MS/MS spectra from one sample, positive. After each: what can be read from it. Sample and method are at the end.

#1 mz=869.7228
strong (>30%): 179.142 [C12H19O+] 277.215 [C18H29O2+] 575.504 [C37H67O4+] 589.482 [C37H65O5+] 613.483 [C39H65O5+]
medium (5-30%): 95.086 [C7H11+] 135.116 [C10H15+] 259.205 [C18H27O+] 278.219 576.510 587.466 [C37H63O5+] 590.487 614.486 615.497 [C39H67O5+] 869.716 [C55H97O7+ (precursor)]
weak (<5%): 69.071 71.086 79.054 93.069 99.080 100.111 107.084 121.101 149.132 151.112 313.275 337.275 351.251 573.489 588.471 597.489 [C39H65O4+] 616.501
Annotation?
Ion formula probably C55H97O7+.

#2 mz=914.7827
strong (>30%): 46.066 60.081 285.220 [C20H29O+] 577.518 [C37H69O4+] 879.744 [C57H99O6+]
medium (5-30%): 267.210 [C20H27+] 575.499 [C37H67O4+] 578.522 597.488 [C39H65O4+] 613.480 [C39H65O5+] 623.504 880.745 914.778 [C57H104NO7+ (precursor)]
weak (<5%): 74.096 93.069 95.085 [C7H11+] 100.113 187.147 201.164 241.195 259.203 277.215 [C18H29O2+] 313.271 339.286 551.501 589.476 595.470 603.530 [C39H71O4+] 614.482 624.507 869.727 897.754
What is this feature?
Ion formula probably C57H104NO7+. Estimated probability 0.65.

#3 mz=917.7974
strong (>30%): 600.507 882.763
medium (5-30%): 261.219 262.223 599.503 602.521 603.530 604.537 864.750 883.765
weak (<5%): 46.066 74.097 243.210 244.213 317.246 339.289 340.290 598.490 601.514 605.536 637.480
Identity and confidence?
Ion formula probably C57H106NO7+.

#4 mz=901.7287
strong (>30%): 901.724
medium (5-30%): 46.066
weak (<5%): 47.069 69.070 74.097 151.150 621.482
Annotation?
The ion is C57H98NaO6+. This ion alone may not settle the call.

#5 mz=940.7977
strong (>30%): 46.066 311.236 [C22H31O+] 577.519 [C37H69O4+] 603.532 [C39H71O4+] 623.503 [C41H67O4+] 905.758 [C59H101O6+]
medium (5-30%): 285.221 [C20H29O+] 293.225 [C22H29+] 339.287 [C21H39O3+] 601.518 [C39H69O4+] 604.539 [C42H70NO+] 624.507 649.516 906.763 940.794 [C59H106NO7+ (precursor)]
weak (<5%): 71.086 [C5H11+] 81.069 86.098 93.070 95.085 97.101 121.101 135.118 191.141 199.144 200.147 213.163 227.175 239.238 287.237 313.270 [C19H37O3+] 367.258 578.528 [C40H68NO+] 595.470 613.482 887.743
Which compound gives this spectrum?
Ion formula probably C59H106NO7+. Estimated probability 0.59.

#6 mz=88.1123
strong (>30%): 41.039 [C3H5+] 43.054 [C3H7+] 46.066 [C2H8N+]
medium (5-30%): 43.019 44.050 [C2H6N+] 55.935 58.066 [C3H8N+] 59.930 72.938
weak (<5%): 45.033 55.957 88.114
Annotation?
Likely formula C5H13N ([M+H]+, ion C5H14N+). Estimated probability 0.89.
Chance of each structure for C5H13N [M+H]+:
  N-ethylpropan-1-amine, CCCNCC: 0.16
  N,N-dimethylpropan-1-amine, CCCN(C)C: 0.08
  N-ethylpropan-2-amine, CCNC(C)C: 0.04
  methanidyl-methyl-propan-2-ylazanium, [CH2-][NH+](C)C(C)C: 0.03
  not listed: 0.69

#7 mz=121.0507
strong (>30%): 94.040 [C4H4N3+] 121.051 [C5H5N4+ (precursor)]
medium (5-30%): 67.029 [C3H3N2+]
weak (<5%): 43.029 52.018 [C3H2N+] 64.977 81.071
Best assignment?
[M+H]+ of C5H4N4, probably Purine, c1ncc2nc[nH]c2n1. Estimated probability 0.86.
Chance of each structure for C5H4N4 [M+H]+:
  Purine, c1ncc2nc[nH]c2n1: 0.86
  not listed: 0.14

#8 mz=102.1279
strong (>30%): 58.066 [C3H8N+]
medium (5-30%): 41.038 [C3H5+] 44.051 [C2H6N+] 46.066 [C2H8N+] 72.081 [C4H10N+] 74.096 [C4H12N+] 102.128 [C6H16N+ (precursor)]
weak (<5%): 59.074 73.934 84.937
What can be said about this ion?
[M+H]+ of C6H15N, probably Triethylamine, CCN(CC)CC. Estimated probability 0.80.
Chance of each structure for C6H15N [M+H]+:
  Triethylamine, CCN(CC)CC: 0.80
  not listed: 0.20

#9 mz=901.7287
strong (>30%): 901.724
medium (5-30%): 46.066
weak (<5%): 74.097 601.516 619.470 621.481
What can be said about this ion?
The ion is C57H98NaO6+. This ion alone may not settle the call.

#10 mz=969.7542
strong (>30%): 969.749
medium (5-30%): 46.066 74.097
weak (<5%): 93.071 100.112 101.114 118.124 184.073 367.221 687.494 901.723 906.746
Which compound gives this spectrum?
Low-mass fragments fit 100.112 C6H14N+, 93.071 C7H9+, 74.097 C4H12N+, 46.066 C2H8N+.

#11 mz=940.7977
strong (>30%): 46.066 285.221 [C20H29O+] 603.534 [C39H71O4+] 623.499 [C41H67O4+] 905.758 [C59H101O6+] 940.788 [C59H106NO7+ (precursor)]
medium (5-30%): 43.055 [C3H7+] 71.086 [C5H11+] 74.097 81.070 [C6H9+] 100.111 187.148 [C14H19+] 201.160 277.218 [C18H29O2+] 293.222 339.288 [C21H39O3+] 577.518 [C37H69O4+] 601.519 [C39H69O4+] 604.533 [C38H70NO4+] 613.474 621.476 [C37H65O7+] 624.507 649.514 906.760
weak (<5%): 83.084 [C6H11+] 86.097 87.028 121.100 211.149 [C16H19+] 245.191 [C17H25O+] 267.208 311.234 314.030 337.271 615.495 895.737
Best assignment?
Ion formula probably C59H106NO7+. Estimated probability 0.59.

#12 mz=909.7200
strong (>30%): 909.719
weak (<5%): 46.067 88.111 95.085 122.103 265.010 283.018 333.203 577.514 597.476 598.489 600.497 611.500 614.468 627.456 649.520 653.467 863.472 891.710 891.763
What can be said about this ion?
Losses from the precursor: H2O to 891.710. Low-mass fragments fit 88.111 C5H14N+, 46.067 C2H8N+.

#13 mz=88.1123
strong (>30%): 41.039 [C3H5+] 43.055 [C3H7+] 46.066 [C2H8N+]
medium (5-30%): 44.050 [C2H6N+] 60.081 [C3H10N+] 88.112 [C5H14N+ (precursor)]
weak (<5%): 46.986
Annotation?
Likely formula C5H13N ([M+H]+, ion C5H14N+). Likely class: Organonitrogen compounds. Estimated probability 0.89.
Chance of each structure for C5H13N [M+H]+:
  N-ethylpropan-1-amine, CCCNCC: 0.16
  N,N-dimethylpropan-1-amine, CCCN(C)C: 0.08
  N-ethylpropan-2-amine, CCNC(C)C: 0.04
  methanidyl-methyl-propan-2-ylazanium, [CH2-][NH+](C)C(C)C: 0.03
  not listed: 0.69

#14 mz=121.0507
strong (>30%): 94.040 [C4H4N3+] 121.051 [C5H5N4+ (precursor)]
medium (5-30%): 67.030 [C3H3N2+]
weak (<5%): 43.030 52.019 [C3H2N+] 64.977
What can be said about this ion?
[M+H]+ of C5H4N4, probably Purine, c1ncc2nc[nH]c2n1. Estimated probability 0.86.
Chance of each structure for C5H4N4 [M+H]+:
  Purine, c1ncc2nc[nH]c2n1: 0.86
  not listed: 0.14

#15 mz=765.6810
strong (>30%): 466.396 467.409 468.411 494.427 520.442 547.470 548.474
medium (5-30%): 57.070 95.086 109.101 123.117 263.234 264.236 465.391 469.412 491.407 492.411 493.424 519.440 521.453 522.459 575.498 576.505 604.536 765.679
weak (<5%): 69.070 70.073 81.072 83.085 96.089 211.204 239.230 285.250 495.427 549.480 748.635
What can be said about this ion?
Low-mass fragments fit 123.117 C9H15+, 95.086 C7H11+, 57.070 C4H9+.

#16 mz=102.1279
strong (>30%): 46.066 [C2H8N+] 58.066 [C3H8N+] 74.097 [C4H12N+] 102.127 [C6H16N+ (precursor)]
medium (5-30%): 41.039 [C3H5+] 44.049 [C2H6N+] 72.081 [C4H10N+] 73.936
weak (<5%): 55.933 57.936 72.046
Best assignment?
[M+H]+ of C6H15N, probably Triethylamine, CCN(CC)CC. Estimated probability 0.80.
Chance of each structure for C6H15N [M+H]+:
  Triethylamine, CCN(CC)CC: 0.80
  not listed: 0.20

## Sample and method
Species: Homo sapiens
Mass spectrometer: 6545 Q-TOF LC/MS
Study: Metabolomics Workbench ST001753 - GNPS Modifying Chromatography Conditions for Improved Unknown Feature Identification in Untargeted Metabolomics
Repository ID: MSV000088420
